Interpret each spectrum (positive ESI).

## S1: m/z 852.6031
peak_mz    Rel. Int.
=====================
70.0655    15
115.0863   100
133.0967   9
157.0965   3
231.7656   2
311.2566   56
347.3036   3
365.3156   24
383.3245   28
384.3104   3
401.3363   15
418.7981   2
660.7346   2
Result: Low-mass fragments fit 133.0967 C5H13N2O2+, 115.0863 C5H11N2O+, 70.0655 C4H8N+. Retention time: 17.6 min.

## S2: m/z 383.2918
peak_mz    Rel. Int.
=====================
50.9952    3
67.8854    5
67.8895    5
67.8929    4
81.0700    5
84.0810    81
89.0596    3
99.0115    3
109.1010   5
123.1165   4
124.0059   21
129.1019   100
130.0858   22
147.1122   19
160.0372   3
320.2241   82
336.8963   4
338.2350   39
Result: Neutral losses: C2H7N to 338.2350. Low-mass fragments fit 147.1122 C6H15N2O2+, 129.1019 C6H13N2O+, 109.1010 C8H13+, 84.0810 C5H10N+, 81.0700 C6H9+. Retention time: 17.1 min.

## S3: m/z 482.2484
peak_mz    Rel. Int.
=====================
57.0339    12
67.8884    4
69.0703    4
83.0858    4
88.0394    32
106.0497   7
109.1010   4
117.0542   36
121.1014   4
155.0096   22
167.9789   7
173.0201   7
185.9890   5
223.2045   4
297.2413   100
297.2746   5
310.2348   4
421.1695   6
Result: Tentatively the lipid LPS 15:1 (C21H40NO9P, [M+H]+). Retention time: 17.0 min.
Annotated peaks: 297.2413 C18H33O3+ (C3H8NO6P lost); 223.2045 C15H27O+; 173.0201 C3H10O6P+; 155.0096 C3H8O5P+; 117.0542 C5H9O3+; 106.0497 C3H8NO3+; 88.0394 C3H6NO2+; 57.0339 C3H5O+

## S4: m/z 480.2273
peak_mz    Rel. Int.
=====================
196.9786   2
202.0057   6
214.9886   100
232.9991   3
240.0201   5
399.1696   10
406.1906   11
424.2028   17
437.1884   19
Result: Candidate ion formulas, none certain: C28H35NO4P+, score 0.34. Retention time: 17.0 min.

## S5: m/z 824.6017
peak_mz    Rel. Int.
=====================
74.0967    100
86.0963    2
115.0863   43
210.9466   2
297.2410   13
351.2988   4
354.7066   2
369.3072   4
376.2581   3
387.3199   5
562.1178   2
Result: Low-mass fragments fit 115.0863 C5H11N2O+, 74.0967 C4H12N+. Retention time: 17.1 min.

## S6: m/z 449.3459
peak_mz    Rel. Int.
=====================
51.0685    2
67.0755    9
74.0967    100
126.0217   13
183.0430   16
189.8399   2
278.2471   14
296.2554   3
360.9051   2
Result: Candidate ion formulas, none certain: C25H45N4O3+, score 0.51. If right, neutral C25H44N4O3, [M+H]+. Assuming C25H45N4O3+: assigned ions: 278.2471 C18H32NO+, 183.0430 C12H7O2+, 74.0967 C4H12N+. Retention time: 17.5 min.

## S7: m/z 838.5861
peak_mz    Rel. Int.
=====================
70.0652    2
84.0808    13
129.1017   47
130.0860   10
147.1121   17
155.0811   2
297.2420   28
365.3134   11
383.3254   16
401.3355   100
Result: Low-mass fragments fit 147.1121 C6H15N2O2+, 130.0860 C6H12NO2+, 84.0808 C5H10N+. Retention time: 17.0 min.

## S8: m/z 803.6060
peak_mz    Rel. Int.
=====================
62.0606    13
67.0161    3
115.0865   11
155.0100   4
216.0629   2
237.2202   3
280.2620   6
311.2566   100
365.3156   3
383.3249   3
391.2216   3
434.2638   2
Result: Low-mass fragments fit 115.0865 C5H11N2O+, 62.0606 C2H8NO+. Retention time: 17.9 min.

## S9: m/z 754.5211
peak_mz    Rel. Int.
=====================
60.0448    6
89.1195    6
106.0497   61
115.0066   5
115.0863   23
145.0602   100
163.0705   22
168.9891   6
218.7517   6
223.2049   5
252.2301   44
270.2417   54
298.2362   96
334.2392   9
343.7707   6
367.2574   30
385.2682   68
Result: Low-mass fragments fit 145.0602 C5H9N2O3+, 115.0863 C5H11N2O+, 106.0497 C3H8NO3+, 60.0448 C2H6NO+. Retention time: 17.9 min.

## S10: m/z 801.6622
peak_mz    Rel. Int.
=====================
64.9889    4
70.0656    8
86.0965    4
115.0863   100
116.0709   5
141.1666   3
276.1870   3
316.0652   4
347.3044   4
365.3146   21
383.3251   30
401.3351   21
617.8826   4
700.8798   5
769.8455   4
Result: Low-mass fragments fit 115.0863 C5H11N2O+, 70.0656 C4H8N+. Retention time: 17.8 min.

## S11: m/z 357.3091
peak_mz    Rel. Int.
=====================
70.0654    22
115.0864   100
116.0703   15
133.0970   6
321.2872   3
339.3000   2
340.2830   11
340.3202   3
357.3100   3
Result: Tentatively 2,5-diaminopentanoic acid pentadecanoic acid, CCCCCCCCCCCCCCC(=O)NC(CCCN)C(=O)O or a related isomer (C20H40N2O3, [M+H]+). Likely class: Carboxylic acids and derivatives. Retention time: 17.6 min.
Structure candidates for C20H40N2O3 [M+H]+, most likely first: 60% 2,5-diaminopentanoic acid pentadecanoic acid, CCCCCCCCCCCCCCC(=O)NC(CCCN)C(=O)O; 40% something else
Annotated peaks: 357.3100 C20H41N2O3+ precursor; 340.2830 C20H38NO3+ (NH3 lost); 133.0970 C5H13N2O2+; 116.0703 C5H10NO2+; 115.0864 C5H11N2O+; 70.0654 C4H8N+

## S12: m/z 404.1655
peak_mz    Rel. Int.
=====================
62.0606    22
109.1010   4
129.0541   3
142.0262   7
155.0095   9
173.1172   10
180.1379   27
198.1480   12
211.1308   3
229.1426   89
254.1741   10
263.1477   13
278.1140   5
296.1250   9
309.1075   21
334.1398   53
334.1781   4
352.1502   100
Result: Neutral losses: C2H8NO4P to 263.1477. Low-mass fragments fit 173.1172 C9H17O3+, 62.0606 C2H8NO+. Candidate ion formulas, none certain: C19H27NNaO7+, score 0.22. Retention time: 17.2 min.

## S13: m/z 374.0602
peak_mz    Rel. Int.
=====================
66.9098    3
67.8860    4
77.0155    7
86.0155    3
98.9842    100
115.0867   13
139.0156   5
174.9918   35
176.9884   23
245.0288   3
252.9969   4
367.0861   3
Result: Low-mass fragments fit 115.0867 C5H11N2O+. Candidate ion formulas, none certain: C12H18NNaO9P+, score 0.12. Retention time: 17.1 min.

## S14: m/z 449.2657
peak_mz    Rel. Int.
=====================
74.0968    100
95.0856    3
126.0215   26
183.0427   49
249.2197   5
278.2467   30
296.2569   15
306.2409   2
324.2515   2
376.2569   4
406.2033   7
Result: Low-mass fragments fit 74.0968 C4H12N+. Candidate ion formulas, none certain: C21H41N2O6S+, score 0.09. Retention time: 17.4 min.

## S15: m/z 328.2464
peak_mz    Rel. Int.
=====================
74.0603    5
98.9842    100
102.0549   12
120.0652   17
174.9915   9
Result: Composition C18H34NO4+; not identified further. Another ion of the same compound would help confirm this. Much of the strong signal is not assigned to this ion. Retention time: 17.3 min.

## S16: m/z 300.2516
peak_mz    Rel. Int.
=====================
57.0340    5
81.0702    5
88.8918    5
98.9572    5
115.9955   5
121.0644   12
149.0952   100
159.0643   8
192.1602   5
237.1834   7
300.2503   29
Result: Best ion formula, uncertain: C17H34NO3+. Another ion of the same compound would help confirm this. Retention time: 17.0 min.
Annotated peaks: 300.2503 C17H34NO3+ precursor; 149.0952 C10H13O+ (C7H21NO2 lost); 121.0644 C8H9O+ (C9H25NO2 lost); 81.0702 C6H9+; 57.0340 C3H5O+

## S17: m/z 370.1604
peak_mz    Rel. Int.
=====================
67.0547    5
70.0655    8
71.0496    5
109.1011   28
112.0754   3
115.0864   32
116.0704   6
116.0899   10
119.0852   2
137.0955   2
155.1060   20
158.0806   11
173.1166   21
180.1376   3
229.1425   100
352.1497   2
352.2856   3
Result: Tentatively the lipid LPE 9:1;O (C14H28NO8P, [M+H]+). Retention time: 17.0 min.
Annotated peaks: 229.1425 C12H21O4+ (C2H8NO4P lost); 173.1166 C9H17O3+ (C5H12NO5P lost); 158.0806 C7H12NO3+; 155.1060 C9H15O2+; 116.0704 C5H10NO2+; 109.1011 C8H13+; 71.0496 C4H7O+; 70.0655 C4H8N+; 67.0547 C5H7+

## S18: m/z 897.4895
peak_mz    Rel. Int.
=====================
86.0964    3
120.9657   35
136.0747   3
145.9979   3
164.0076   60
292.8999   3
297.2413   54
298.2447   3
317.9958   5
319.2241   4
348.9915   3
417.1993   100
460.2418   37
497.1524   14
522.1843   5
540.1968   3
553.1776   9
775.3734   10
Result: Probably LPE 15:1, C20H40NO7P, as [2M+Na]+. Another ion of the same compound would help confirm this. Retention time: 17.0 min.
Annotated peaks: 460.2418 C20H40NNaO7P+; 319.2241 C18H32NaO3+; 164.0076 C2H8NNaO4P+

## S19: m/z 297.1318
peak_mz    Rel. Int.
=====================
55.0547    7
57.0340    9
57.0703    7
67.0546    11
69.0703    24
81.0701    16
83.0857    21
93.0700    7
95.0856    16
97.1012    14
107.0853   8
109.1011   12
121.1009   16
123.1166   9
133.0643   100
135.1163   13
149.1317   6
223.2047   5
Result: Likely formula C15H20O6 ([M+H]+, ion C15H21O6+). Retention time: 17.4 min.
Annotated peaks: 149.1317 C11H17+ (C4H4O6 lost); 135.1163 C10H15+ (C5H6O6 lost); 133.0643 C9H9O+ (C6H12O5 lost); 123.1166 C9H15+ (C6H6O6 lost); 121.1009 C9H13+ (C6H8O6 lost); 109.1011 C8H13+ (C7H8O6 lost); 107.0853 C8H11+ (C7H10O6 lost); 97.1012 C7H13+; 95.0856 C7H11+; 93.0700 C7H9+; 83.0857 C6H11+; 81.0701 C6H9+; 69.0703 C5H9+; 67.0546 C5H7+; 57.0703 C4H9+; 57.0340 C3H5O+; 55.0547 C4H7+

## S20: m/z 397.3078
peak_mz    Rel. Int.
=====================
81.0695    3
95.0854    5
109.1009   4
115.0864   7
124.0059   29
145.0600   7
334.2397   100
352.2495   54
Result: Low-mass fragments fit 145.0600 C5H9N2O3+, 115.0864 C5H11N2O+, 95.0854 C7H11+. Retention time: 17.9 min.

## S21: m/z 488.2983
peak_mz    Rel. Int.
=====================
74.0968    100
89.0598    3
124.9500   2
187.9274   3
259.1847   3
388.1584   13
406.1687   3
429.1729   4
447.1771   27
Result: Low-mass fragments fit 74.0968 C4H12N+. Candidate ion formulas, none certain: C28H42NO6+, score 0.15. Retention time: 17.9 min.

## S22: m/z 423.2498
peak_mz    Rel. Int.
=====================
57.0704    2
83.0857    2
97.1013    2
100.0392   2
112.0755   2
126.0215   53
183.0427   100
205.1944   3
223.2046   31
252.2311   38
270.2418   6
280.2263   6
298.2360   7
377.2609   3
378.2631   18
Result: Candidate ion formulas, none certain: C19H39N2O6S+, score 0.10. Retention time: 17.3 min.

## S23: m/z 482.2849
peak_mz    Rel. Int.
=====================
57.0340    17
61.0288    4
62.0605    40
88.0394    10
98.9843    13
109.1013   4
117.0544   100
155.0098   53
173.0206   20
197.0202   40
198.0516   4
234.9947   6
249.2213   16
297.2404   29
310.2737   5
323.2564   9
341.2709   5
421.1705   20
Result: Tentatively the lipid PE 17:0 (C22H44NO8P, [M+H]+). Retention time: 17.2 min.
Annotated peaks: 323.2564 C20H35O3+ (C2H10NO5P lost); 310.2737 C19H36NO2+ (C3H9O6P lost); 249.2213 C17H29O+; 197.0202 C5H10O6P+; 173.0206 C3H10O6P+; 155.0098 C3H8O5P+; 117.0544 C5H9O3+; 98.9843 H4O4P+; 88.0394 C3H6NO2+; 62.0605 C2H8NO+; 57.0340 C3H5O+

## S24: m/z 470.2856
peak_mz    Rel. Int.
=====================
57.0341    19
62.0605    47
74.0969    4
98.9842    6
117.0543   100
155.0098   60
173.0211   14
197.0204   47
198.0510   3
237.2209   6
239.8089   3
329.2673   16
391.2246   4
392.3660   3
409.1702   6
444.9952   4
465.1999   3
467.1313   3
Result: Tentatively the lipid LPE 16:0;O (C21H44NO8P, [M+H]+). Retention time: 17.4 min.
Annotated peaks: 329.2673 C19H37O4+ (C2H8NO4P lost); 237.2209 C16H29O+; 197.0204 C5H10O6P+; 173.0211 C3H10O6P+; 155.0098 C3H8O5P+; 117.0543 C5H9O3+; 98.9842 H4O4P+; 62.0605 C2H8NO+; 57.0341 C3H5O+

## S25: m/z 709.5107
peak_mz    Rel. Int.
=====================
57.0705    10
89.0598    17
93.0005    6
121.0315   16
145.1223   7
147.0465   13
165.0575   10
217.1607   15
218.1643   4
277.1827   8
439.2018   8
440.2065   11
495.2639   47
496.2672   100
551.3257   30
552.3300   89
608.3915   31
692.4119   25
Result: Low-mass fragments fit 145.1223 C8H17O2+, 89.0598 C4H9O2+, 57.0705 C4H9+. Retention time: 17.5 min.

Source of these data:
Sample origin: Lutibacter oceani
MS platform: Q Exactive Plus
Study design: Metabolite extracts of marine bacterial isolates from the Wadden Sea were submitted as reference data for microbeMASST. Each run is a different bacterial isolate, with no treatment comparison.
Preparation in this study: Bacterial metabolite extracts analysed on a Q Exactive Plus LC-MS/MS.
Material: bacterial metabolite extract
Setting: Wadden Sea isolate
Project: microbeMASST submission MPI Bremen
MassIVE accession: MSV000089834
